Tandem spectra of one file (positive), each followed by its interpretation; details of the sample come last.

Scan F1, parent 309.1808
70.0662(3);86.0955(5) <C5H12N+>;91.0556(3);102.0536(3);103.0548(17) <C8H7+>;107.0498(8) <C7H7O+>;110.0719(4);116.0685(4);119.0477(5);120.0811(14) <C8H10N+>;128.0520(3);129.1019(4) <C6H13N2O+>;131.0487(10) <C9H7O+>;136.0750(24) <C8H10NO+>;146.0587(3);147.1099(3);175.1176(8);186.0924(10);204.1013(100) <C12H14NO2+>;205.1048(11);250.1076(63) <C13H16NO4+>;251.1086(6)
Interpretation: Likely formula C16H25N2O4 ([M]+, ion C16H25N2O4+). Retention time: 192 s.
Chance of each structure for C16H25N2O4 [M]+: C[N+](C)(C)CC(O)CC(=O)NC(Cc1ccccc1)C(=O)O (in silico) 0.11 | C[N+](C)(C)CCCC(=O)NC(Cc1ccc(O)cc1)C(=O)O (in silico) 0.07 | something else 0.82

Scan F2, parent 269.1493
84.0826(12);96.0811(33) <C6H10N+>;106.0643(11) <C7H8N+>;107.0703(7) <C4H11O3+>;120.0804(12) <C8H10N+>;124.0760(100) <C7H10NO+>;125.0789(18);139.1233(5) <C8H15N2+>;152.0705(7) <C8H10NO2+>;171.0987(19);178.1339(5);210.1490(8) <C12H20NO2+>;241.1549(13) <C12H21N2O3+>;251.1434(6)
Interpretation: Ion formula probably C13H21N2O4+. Another ion of the same compound would help confirm this. Retention time: 204 s.

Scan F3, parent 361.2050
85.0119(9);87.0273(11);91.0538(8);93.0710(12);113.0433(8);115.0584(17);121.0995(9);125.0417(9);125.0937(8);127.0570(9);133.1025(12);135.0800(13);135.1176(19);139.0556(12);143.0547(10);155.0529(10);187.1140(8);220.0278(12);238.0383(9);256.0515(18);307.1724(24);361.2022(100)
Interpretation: Losses from the precursor: 3 H2O to 307.1724. Low-mass fragments fit 91.0538 C7H7+. Commonly read as 91.0538 (benzyl or tropylium), though other structures fit. No confident formula. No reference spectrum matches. Retention time: 227 s.

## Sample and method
Organism or sample type: Acinonyx jubatus
Instrument: maXis
Material: feces
Treatment: diet change to new meat diet
Method: C18 positive ESI maXis
Health: healthy
Time: DAY 1
Data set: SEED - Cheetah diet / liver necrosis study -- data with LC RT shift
